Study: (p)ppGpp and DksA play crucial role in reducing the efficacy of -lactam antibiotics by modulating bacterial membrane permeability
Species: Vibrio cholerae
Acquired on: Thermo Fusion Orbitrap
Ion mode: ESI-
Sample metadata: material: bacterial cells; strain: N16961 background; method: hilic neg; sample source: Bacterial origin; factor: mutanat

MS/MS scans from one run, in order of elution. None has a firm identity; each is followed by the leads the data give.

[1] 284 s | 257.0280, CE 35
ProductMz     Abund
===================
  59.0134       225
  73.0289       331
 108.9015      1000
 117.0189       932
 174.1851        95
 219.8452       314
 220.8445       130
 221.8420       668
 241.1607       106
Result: Formula: undetermined. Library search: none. The spectrum may be mixed.

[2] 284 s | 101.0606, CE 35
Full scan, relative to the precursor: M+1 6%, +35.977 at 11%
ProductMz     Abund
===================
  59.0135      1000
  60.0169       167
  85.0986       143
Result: Mass differences fit C3H6 to 59.0135. Composition C5H9O2-; not identified further. A better scan would help confirm this.

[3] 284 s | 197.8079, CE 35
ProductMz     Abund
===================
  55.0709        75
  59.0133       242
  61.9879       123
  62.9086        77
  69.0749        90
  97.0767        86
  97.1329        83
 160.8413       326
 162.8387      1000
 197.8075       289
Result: Reads as inorganic or metal-containing ion.

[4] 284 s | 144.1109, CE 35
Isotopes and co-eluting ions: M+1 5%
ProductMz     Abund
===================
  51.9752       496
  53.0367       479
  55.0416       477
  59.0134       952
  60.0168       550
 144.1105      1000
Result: Composition C8H15O2-; not identified further. What was isolated is the M+1 isotope of that ion.

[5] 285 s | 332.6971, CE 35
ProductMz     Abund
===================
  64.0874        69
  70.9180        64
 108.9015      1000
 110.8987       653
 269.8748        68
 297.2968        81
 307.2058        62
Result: Reads as inorganic or metal-containing ion.

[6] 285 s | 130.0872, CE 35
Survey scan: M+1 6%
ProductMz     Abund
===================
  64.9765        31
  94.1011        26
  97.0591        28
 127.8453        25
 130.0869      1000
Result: Composition C6H12NO2-; not identified further. A better scan would help confirm this.

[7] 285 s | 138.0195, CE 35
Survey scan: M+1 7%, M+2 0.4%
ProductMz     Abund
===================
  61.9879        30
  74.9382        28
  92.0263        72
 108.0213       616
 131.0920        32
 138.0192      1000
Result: Likely formula C6H5NO3 ([M-H]-, ion C6H4NO3-).

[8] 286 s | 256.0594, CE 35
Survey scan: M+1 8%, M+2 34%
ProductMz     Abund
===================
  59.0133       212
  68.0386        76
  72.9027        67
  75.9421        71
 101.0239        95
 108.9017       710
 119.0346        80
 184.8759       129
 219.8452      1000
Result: Composition C8H15ClNO6-; not identified further. This ion alone may not settle the call.
